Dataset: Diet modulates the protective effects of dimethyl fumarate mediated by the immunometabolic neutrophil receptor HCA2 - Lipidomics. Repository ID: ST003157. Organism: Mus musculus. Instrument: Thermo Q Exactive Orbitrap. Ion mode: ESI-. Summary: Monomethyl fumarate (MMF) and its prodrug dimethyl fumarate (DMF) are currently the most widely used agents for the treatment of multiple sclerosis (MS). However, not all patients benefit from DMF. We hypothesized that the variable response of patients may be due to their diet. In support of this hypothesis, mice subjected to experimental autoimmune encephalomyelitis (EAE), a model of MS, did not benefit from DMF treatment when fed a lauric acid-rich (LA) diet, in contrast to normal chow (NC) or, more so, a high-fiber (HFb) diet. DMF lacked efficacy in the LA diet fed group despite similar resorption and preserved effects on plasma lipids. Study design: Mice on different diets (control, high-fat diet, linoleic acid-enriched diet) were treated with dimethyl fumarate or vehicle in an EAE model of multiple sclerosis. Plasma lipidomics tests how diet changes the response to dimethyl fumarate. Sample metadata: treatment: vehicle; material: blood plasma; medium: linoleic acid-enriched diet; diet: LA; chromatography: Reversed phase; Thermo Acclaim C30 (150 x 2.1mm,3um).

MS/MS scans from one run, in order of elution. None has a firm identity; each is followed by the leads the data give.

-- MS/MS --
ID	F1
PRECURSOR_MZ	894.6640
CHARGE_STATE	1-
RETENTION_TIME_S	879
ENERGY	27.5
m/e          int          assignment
303.233      9999         C20H31O2-
91.973       1648
548.409      1286         C29H59NO6P-
91.979       1037
834.633      1020
840.691      700
126.114      512
259.242      506          C19H31-
101.003      462
85.121       451
A weak lead: PC O-42:5, C50H92NO7P, [M+HCOO]-. Estimated probability 0.50.

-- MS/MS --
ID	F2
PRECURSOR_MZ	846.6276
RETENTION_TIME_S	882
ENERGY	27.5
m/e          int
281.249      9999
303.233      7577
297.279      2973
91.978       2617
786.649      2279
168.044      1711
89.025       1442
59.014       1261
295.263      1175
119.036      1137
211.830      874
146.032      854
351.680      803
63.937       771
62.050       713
Small ions: 89.025 C3H5O3-, 59.014 C2H3O2-. The spectrum may be mixed.

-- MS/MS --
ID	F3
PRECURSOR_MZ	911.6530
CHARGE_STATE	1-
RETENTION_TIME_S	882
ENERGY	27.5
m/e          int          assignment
112.987      9999         C2F3O2-
91.975       8510
305.248      2290
92.049       2065
561.158      2012
417.803      1821
358.861      1750
294.923      1660
195.156      1572
81.883       1468
A weak lead: SM 41:2;O2, C46H91N2O6P, [M+CF3COO]-. Another ion of the same compound would help confirm this. Estimated probability 0.67.

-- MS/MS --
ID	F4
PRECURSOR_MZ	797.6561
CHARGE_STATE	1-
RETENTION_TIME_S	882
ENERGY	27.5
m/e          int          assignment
797.655      9999         precursor
168.044      9120         C4H11NO4P-
78.959       3322         O3P-
91.976       1405
282.251      541
281.249      351
485.263      312
356.905      247
399.461      244
257.772      213
Likely the lipid SM 41:2;O2 (C46H91N2O6P, [M-H]-). Estimated probability 0.86.

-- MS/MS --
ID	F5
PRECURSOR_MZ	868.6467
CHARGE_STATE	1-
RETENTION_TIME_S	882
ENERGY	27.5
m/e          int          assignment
303.233      9999         C20H31O2-
91.976       2423
522.393      1308         C27H57NO6P-
259.243      732          C19H31-
504.380      670          C27H55NO5P-
808.627      599          C47H87NO7P-
669.242      520
470.297      480
118.069      460
354.956      406
131.906      372
Likely the lipid PC O-40:4 (C48H90NO7P, [M+HCOO]-). Estimated probability 0.70.

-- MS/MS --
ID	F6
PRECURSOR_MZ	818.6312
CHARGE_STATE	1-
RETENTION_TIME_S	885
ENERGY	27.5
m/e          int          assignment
281.249      9999         C18H33O2-
91.978       1449
758.612      1039         C43H85NO7P-
91.972       1030
253.218      912          C16H29O2-
241.200      452
189.095      444
426.292      408
217.809      385
64.004       304
A weak lead: PC O-36:1, C44H88NO7P, [M+HCOO]-. This scan alone may not settle the call. Estimated probability 0.57.

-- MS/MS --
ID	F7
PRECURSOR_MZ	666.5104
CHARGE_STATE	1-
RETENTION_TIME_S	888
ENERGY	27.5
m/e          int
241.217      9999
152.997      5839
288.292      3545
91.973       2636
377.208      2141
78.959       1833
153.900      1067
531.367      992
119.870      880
Tentative formulas, best first: C35H73NO8P-, score 0.37.

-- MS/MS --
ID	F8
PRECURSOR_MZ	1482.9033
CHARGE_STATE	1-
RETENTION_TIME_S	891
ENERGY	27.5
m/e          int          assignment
306.083      9999         C11H16NO9-
1482.905     9770         precursor
1175.817     2597
158.047      2147         C6H8NO4-
972.736      1171
218.067      973          C8H12NO6-
262.094      959          C10H16NO7-
154.052      852          C7H8NO3-
113.026      828          C5H5O3-
648.631      825
116.037      657          C4H6NO3-
119.036      520          C4H7O4-
186.042      504          C7H8NO5-
143.036      480          C6H7O4-
202.074      443          C8H12NO5-
810.682      435
161.047      427          C6H9O5-
142.052      334
179.057      317
170.047      299
367.357      251
110.026      247
[M-H]- of C73H133N3O27; a weak lead is CCCCCCCCCCCCCC=CC(O)C(COC1OC(CO)C(OC2OC(CO)C(OC3OC(CO)C(O)C(O)C3NC(C)=O)C(OC3(C(=O)O)CC(O)C(NC(=O)CO)C(C(O)C(O)CO)O3)C2O)C(O)C1O)NC(=O)CCCCCCCCCCCCCCCCCCCCCCC or something close to it. Estimated probability 0.52.
Structure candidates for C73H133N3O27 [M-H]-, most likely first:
19% CCCCCCCCCCCCCC=CC(O)C(COC1OC(CO)C(OC2OC(CO)C(OC3OC(CO)C(O)C(O)C3NC(C)=O)C(OC3(C(=O)O)CC(O)C(NC(=O)CO)C(C(O)C(O)CO)O3)C2O)C(O)C1O)NC(=O)CCCCCCCCCCCCCCCCCCCCCCC
81% other
